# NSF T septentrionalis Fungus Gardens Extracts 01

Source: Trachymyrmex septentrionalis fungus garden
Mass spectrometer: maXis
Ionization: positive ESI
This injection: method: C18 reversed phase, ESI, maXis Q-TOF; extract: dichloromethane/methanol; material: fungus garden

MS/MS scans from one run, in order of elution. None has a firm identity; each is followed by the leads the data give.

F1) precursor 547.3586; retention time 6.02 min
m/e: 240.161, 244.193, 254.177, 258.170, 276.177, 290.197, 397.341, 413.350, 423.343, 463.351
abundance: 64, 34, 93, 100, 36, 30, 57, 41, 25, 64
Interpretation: Ion C27H51N2O9+, likely [M+H]+ of C27H50N2O9; structure open. Another ion of the same compound would help confirm this. (p = 0.78).
Fragment ions: 240.161 = C16H20N2+•; 244.193 = C16H24N2+•; 254.177 = C17H22N2+•; 258.170 = C13H24NO4+; 290.197 = C14H28NO5+; 397.341 = C23H45N2O3+; 423.343 = C21H47N2O6+

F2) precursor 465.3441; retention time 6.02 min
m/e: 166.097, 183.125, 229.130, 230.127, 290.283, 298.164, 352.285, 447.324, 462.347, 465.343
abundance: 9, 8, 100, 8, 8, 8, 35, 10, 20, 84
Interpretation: Formula candidates: C23H50N2O5P+, score 0.09.

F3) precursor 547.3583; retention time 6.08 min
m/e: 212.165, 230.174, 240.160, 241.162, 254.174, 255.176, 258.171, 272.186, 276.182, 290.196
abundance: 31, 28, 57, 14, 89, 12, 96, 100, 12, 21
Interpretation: Ion C27H51N2O9+, likely [M+H]+ of C27H50N2O9; structure open. Another ion of the same compound would help confirm this. (p = 0.80).
Fragment ions: 212.165 = C12H22NO2+; 230.174 = C12H24NO3+; 240.160 = C13H22NO3+; 254.174 = C14H24NO3+; 258.171 = C13H24NO4+; 272.186 = C14H26NO4+; 276.182 = C13H26NO5+; 290.196 = C14H28NO5+
